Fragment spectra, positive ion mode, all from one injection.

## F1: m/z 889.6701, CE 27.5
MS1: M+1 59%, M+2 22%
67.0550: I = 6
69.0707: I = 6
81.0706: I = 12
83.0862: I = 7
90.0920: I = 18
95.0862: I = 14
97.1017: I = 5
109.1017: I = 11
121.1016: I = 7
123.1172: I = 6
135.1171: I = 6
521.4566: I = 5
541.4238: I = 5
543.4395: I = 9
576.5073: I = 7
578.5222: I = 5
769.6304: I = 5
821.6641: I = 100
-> The ion is C55H94KO6+. This ion alone may not settle the call. Retention time: 1063 s.

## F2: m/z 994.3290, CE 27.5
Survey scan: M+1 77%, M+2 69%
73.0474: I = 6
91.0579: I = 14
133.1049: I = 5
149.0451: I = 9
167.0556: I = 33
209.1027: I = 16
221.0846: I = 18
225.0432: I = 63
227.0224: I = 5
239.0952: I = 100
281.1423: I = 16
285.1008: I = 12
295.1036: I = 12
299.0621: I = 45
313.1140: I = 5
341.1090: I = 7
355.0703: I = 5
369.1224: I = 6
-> Likely siloxane background ion. Retention time: 1052 s.

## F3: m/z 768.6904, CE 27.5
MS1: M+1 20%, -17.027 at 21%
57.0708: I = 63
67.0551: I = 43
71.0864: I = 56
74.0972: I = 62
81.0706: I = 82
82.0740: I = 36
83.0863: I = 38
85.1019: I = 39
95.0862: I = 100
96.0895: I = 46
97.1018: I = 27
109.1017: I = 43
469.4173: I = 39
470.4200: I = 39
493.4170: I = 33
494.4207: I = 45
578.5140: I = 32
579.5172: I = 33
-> Low-mass fragments fit 109.1017 C8H13+, 97.1018 C7H13+, 95.0862 C7H11+, 85.1019 C6H13+, 83.0863 C6H11+, 81.0706 C6H9+, 74.0972 C4H12N+, 71.0864 C5H11+, 67.0551 C5H7+, 57.0708 C4H9+. No formula scored well. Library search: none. Retention time: 1050 s.

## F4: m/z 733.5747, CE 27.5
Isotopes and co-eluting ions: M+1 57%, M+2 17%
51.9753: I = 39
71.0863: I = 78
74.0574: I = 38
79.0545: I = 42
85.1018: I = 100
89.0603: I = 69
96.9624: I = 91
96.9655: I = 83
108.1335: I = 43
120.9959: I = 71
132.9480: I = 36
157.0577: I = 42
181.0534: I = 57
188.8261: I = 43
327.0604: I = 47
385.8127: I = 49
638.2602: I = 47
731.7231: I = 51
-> The ion is C43H82KO6+. This ion alone may not settle the call. Much of the strong signal is not assigned to this ion. Retention time: 1047 s.

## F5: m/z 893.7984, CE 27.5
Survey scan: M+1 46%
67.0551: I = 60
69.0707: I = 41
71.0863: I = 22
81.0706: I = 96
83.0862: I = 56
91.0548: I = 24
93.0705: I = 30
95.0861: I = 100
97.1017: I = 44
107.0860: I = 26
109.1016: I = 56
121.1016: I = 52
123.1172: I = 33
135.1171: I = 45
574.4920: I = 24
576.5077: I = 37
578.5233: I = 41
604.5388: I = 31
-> Low-mass fragments fit 109.1016 C8H13+, 107.0860 C8H11+, 97.1017 C7H13+, 95.0861 C7H11+, 93.0705 C7H9+, 91.0548 C7H7+, 83.0862 C6H11+, 81.0706 C6H9+, 71.0863 C5H11+, 69.0707 C5H9+, 67.0551 C5H7+. Often a marker: 91.0548 (benzyl or tropylium); isomers are possible. No formula scored well. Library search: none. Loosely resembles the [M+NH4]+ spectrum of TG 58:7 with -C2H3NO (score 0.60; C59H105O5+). Retention time: 1046 s.

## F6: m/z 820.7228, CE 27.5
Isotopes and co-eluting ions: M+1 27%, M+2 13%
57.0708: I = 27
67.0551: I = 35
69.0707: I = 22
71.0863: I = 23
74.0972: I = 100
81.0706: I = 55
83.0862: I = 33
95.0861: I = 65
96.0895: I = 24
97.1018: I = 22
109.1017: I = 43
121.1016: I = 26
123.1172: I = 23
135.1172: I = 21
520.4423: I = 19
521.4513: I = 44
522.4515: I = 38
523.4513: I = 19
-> Low-mass fragments fit 109.1017 C8H13+, 97.1018 C7H13+, 95.0861 C7H11+, 83.0862 C6H11+, 81.0706 C6H9+, 74.0972 C4H12N+, 71.0863 C5H11+, 69.0707 C5H9+, 67.0551 C5H7+, 57.0708 C4H9+. No formula scored well. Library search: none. Retention time: 1052 s.

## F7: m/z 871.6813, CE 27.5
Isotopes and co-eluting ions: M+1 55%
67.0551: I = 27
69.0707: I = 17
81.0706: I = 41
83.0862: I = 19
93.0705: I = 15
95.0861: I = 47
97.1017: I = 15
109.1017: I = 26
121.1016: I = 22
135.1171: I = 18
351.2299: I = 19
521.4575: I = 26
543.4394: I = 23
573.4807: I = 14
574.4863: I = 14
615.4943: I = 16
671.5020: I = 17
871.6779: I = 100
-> Low-mass fragments fit 109.1017 C8H13+, 97.1017 C7H13+, 95.0861 C7H11+, 93.0705 C7H9+, 83.0862 C6H11+, 81.0706 C6H9+, 69.0707 C5H9+, 67.0551 C5H7+. No formula scored well. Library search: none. Retention time: 1060 s.

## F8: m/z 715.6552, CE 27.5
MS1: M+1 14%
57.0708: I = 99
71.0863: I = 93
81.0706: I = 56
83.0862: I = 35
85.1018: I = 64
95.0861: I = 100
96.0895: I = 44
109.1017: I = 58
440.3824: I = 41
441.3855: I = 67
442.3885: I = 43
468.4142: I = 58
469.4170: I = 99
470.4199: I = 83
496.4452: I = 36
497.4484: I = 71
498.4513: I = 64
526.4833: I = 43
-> Low-mass fragments fit 109.1017 C8H13+, 95.0861 C7H11+, 85.1018 C6H13+, 83.0862 C6H11+, 81.0706 C6H9+, 71.0863 C5H11+, 57.0708 C4H9+. No formula scored well. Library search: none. Retention time: 1044 s.

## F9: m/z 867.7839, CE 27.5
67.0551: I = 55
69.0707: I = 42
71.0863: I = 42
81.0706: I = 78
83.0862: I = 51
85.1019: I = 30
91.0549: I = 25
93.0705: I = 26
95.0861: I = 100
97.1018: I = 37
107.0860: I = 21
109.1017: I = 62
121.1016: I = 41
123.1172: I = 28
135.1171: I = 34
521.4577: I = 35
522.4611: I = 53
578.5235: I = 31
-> Low-mass fragments fit 109.1017 C8H13+, 107.0860 C8H11+, 97.1018 C7H13+, 95.0861 C7H11+, 93.0705 C7H9+, 91.0549 C7H7+, 85.1019 C6H13+, 83.0862 C6H11+, 81.0706 C6H9+, 71.0863 C5H11+, 69.0707 C5H9+, 67.0551 C5H7+. Often a marker: 91.0549 (benzyl or tropylium); isomers are possible. No formula scored well. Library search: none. The spectrum may be mixed. Retention time: 1057 s.

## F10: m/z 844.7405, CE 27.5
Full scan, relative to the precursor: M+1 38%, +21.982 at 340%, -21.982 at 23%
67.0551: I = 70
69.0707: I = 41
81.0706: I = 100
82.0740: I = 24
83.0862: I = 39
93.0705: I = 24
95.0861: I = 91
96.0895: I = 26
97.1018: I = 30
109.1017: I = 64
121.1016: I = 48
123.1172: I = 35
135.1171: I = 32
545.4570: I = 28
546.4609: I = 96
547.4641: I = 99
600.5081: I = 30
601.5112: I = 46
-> Best ion formula, uncertain: C53H98NO6+. Retention time: 1045 s.
Annotated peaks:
  67.0551 = C5H7+
  69.0707 = C5H9+
  81.0706 = C6H9+
  83.0862 = C6H11+
  93.0705 = C7H9+
  95.0861 = C7H11+
  97.1018 = C7H13+
  109.1017 = C8H13+
  547.4641 = C34H61NO4+•
  601.5112 = C38H67NO4+•

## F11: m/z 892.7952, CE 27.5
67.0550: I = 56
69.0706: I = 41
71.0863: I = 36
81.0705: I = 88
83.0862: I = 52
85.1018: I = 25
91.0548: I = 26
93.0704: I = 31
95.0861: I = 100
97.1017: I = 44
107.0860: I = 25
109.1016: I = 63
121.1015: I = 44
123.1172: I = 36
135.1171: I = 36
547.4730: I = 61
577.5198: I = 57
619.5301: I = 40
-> Best ion formula, uncertain: C55H106NO7+. The spectrum may be mixed. Retention time: 1066 s.
Annotated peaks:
  67.0550 = C5H7+
  69.0706 = C5H9+
  71.0863 = C5H11+
  81.0705 = C6H9+
  83.0862 = C6H11+
  85.1018 = C6H13+
  91.0548 = C7H7+
  93.0704 = C7H9+
  95.0861 = C7H11+
  97.1017 = C7H13+
  107.0860 = C8H11+
  109.1016 = C8H13+
  547.4730 = C35H63O4+

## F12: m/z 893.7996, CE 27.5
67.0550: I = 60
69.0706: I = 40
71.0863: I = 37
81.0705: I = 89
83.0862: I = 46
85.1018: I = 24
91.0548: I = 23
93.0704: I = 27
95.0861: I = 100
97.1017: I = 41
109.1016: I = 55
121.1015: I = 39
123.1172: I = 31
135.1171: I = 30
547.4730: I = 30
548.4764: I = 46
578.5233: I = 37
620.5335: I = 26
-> Best ion formula, uncertain: C55H106NO7+. The spectrum may be mixed. Retention time: 1067 s.

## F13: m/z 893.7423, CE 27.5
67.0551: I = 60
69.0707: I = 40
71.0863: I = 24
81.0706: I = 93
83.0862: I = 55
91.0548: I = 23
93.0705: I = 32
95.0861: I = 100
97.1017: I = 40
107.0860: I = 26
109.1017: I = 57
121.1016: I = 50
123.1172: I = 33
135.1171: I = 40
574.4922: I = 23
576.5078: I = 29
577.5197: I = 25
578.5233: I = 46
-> Best ion formula, uncertain: C57H98NO6+. The spectrum may be mixed. Retention time: 1044 s.

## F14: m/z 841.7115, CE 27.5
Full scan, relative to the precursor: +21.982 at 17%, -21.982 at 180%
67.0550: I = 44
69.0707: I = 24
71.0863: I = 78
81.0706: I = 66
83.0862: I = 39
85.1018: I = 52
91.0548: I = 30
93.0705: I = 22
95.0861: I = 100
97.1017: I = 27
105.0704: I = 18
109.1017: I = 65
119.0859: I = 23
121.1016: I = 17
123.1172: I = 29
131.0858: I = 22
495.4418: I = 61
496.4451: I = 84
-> Best ion formula, uncertain: C53H94NO6+. Retention time: 1065 s.

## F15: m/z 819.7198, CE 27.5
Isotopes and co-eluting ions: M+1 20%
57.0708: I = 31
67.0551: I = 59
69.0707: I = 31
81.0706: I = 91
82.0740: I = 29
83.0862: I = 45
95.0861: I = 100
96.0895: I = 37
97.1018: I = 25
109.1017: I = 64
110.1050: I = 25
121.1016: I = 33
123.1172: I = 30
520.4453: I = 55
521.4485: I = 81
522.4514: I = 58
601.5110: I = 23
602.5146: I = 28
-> Best ion formula, uncertain: C50H95N2O6+. This ion alone may not settle the call. Retention time: 1045 s.
Annotated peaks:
  57.0708 = C4H9+
  67.0551 = C5H7+
  69.0707 = C5H9+
  81.0706 = C6H9+
  83.0862 = C6H11+
  95.0861 = C7H11+
  97.1018 = C7H13+
  109.1017 = C8H13+
  521.4485 = C32H59NO4+•
  601.5110 = C38H67NO4+•

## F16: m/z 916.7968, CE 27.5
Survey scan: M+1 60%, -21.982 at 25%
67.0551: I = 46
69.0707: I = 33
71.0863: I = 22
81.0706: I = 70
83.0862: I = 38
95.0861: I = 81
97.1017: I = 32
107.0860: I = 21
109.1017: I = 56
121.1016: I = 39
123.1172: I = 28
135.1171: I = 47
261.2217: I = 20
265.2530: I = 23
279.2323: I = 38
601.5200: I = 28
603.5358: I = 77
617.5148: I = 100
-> Best ion formula, uncertain: C57H106NO7+. Retention time: 1053 s.
Annotated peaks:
  67.0551 = C5H7+
  69.0707 = C5H9+
  71.0863 = C5H11+
  81.0706 = C6H9+
  83.0862 = C6H11+
  95.0861 = C7H11+
  97.1017 = C7H13+
  107.0860 = C8H11+
  109.1017 = C8H13+
  261.2217 = C18H29O+
  279.2323 = C18H31O2+
  601.5200 = C39H69O4+
  603.5358 = C39H71O4+
  617.5148 = C39H69O5+

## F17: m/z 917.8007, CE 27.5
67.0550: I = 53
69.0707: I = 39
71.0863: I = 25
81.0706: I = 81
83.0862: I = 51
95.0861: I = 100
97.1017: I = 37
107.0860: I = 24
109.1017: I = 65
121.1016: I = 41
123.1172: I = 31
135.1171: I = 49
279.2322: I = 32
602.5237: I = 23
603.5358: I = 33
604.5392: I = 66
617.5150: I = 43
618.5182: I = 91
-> Best ion formula, uncertain: C57H106NO7+. Retention time: 1054 s.

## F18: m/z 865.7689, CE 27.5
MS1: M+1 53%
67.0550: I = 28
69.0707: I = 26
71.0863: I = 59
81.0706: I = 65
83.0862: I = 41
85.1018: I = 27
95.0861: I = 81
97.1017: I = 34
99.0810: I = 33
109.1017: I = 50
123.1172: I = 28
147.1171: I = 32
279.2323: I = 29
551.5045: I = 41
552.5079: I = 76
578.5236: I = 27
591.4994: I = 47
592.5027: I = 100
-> Best ion formula, uncertain: C53H102NO7+. The selected precursor is its M+1 isotope peak. Retention time: 1048 s.

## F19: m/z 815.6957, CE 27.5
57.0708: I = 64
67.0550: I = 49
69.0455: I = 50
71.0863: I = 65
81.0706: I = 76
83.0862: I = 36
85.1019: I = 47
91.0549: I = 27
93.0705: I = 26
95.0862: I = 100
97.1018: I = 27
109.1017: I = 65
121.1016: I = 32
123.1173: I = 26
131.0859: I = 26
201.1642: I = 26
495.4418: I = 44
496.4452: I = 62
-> Best ion formula, uncertain: C51H92NO6+. Retention time: 1049 s.

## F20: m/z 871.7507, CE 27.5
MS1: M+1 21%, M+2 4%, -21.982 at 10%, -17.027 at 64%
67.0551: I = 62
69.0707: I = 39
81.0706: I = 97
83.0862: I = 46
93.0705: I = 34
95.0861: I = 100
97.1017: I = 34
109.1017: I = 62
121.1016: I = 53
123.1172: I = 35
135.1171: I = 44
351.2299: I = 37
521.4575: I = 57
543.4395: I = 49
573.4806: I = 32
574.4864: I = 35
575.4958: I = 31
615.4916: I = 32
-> Best ion formula, uncertain: C54H99N2O6+. This ion alone may not settle the call. Retention time: 1065 s.
Annotated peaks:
  67.0551 = C5H7+
  69.0707 = C5H9+
  81.0706 = C6H9+
  83.0862 = C6H11+
  93.0705 = C7H9+
  95.0861 = C7H11+
  97.1017 = C7H13+
  109.1017 = C8H13+
  351.2299 = C19H31N2O4+
  521.4575 = C33H61O4+
  543.4395 = C30H59N2O6+
  574.4864 = C36H64NO4+
  575.4958 = C36H65NO4+•

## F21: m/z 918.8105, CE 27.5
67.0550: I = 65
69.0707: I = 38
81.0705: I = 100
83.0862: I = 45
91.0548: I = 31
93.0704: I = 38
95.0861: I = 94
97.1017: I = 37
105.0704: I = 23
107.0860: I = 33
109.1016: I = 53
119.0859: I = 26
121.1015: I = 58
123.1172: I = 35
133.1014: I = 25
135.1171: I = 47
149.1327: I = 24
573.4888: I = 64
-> Ion C57H108NO7+, likely [M+NH4]+ of C57H104O7; structure open. The spectrum may be mixed. Retention time: 1065 s.
Annotated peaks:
  67.0550 = C5H7+
  69.0707 = C5H9+
  81.0705 = C6H9+
  83.0862 = C6H11+
  91.0548 = C7H7+
  93.0704 = C7H9+
  95.0861 = C7H11+
  97.1017 = C7H13+
  105.0704 = C8H9+
  107.0860 = C8H11+
  109.1016 = C8H13+
  119.0859 = C9H11+
  133.1014 = C10H13+
  573.4888 = C37H65O4+

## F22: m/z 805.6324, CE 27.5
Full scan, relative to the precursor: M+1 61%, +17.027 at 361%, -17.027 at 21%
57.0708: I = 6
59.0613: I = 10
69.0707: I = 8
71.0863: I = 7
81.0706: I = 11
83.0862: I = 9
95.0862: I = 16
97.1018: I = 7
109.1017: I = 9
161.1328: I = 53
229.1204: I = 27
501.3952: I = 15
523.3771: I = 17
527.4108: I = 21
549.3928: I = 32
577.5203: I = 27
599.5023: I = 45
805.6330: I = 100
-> Best ion formula, uncertain: C50H86NaO6+. Retention time: 1046 s.
Annotated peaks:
  57.0708 = C4H9+
  69.0707 = C5H9+
  71.0863 = C5H11+
  81.0706 = C6H9+
  83.0862 = C6H11+
  95.0862 = C7H11+
  97.1018 = C7H13+
  109.1017 = C8H13+
  161.1328 = C12H17+
  229.1204 = C13H18NaO2+
  523.3771 = C32H52NaO4+
  549.3928 = C34H54NaO4+
  599.5023 = C37H68NaO4+
  805.6330 = C50H86NaO6+ (precursor)

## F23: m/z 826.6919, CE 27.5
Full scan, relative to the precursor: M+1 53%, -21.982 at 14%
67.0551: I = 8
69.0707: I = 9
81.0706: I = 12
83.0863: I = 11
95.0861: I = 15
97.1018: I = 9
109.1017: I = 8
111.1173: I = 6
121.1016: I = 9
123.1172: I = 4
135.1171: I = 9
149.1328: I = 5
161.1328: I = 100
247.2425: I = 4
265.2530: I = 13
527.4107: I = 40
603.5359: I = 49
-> Best ion formula, uncertain: C52H92NO6+. Retention time: 1045 s.
Annotated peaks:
  67.0551 = C5H7+
  69.0707 = C5H9+
  81.0706 = C6H9+
  83.0863 = C6H11+
  95.0861 = C7H11+
  97.1018 = C7H13+
  109.1017 = C8H13+
  111.1173 = C8H15+
  161.1328 = C12H17+
  247.2425 = C18H31+
  265.2530 = C18H33O+
  527.4107 = C34H55O4+
  603.5359 = C39H71O4+

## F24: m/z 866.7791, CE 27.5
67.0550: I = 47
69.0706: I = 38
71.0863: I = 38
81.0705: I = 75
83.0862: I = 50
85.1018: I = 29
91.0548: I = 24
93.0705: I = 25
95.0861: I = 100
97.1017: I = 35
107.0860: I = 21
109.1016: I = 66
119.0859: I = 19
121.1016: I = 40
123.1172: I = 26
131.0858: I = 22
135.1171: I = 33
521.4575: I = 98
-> Low-mass fragments fit 131.0858 C10H11+, 119.0859 C9H11+, 109.1016 C8H13+, 107.0860 C8H11+, 97.1017 C7H13+, 95.0861 C7H11+, 93.0705 C7H9+, 91.0548 C7H7+, 85.1018 C6H13+, 83.0862 C6H11+, 81.0705 C6H9+, 71.0863 C5H11+, 69.0706 C5H9+, 67.0550 C5H7+. Often a marker: 91.0548 (benzyl or tropylium); isomers are possible. No formula scored well. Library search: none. The spectrum may be mixed. Retention time: 1059 s.

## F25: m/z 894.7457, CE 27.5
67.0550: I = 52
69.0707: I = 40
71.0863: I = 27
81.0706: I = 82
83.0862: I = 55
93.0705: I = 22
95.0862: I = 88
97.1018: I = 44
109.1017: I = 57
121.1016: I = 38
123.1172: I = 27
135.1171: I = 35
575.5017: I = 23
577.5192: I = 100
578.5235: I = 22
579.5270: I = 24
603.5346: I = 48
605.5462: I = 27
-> Best ion formula, uncertain: C57H98NO6+. The selected precursor is its M+2 isotope peak. The spectrum may be mixed. Retention time: 1050 s.

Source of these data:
Organism or sample type: Homo sapiens
Mass spectrometer: Thermo Q Exactive Orbitrap
Study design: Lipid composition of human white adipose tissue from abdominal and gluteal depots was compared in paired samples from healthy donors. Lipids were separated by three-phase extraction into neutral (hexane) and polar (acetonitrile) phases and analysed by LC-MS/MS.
Extract: hexane phase (neutral lipids)
Material: adipose tissue
Clinical group: healthy
Run details: chromatography: Reversed phase; Thermo Accucore C18 (150 x 2.1mm,2.6um); sample source: Abdominal WAT
Dataset: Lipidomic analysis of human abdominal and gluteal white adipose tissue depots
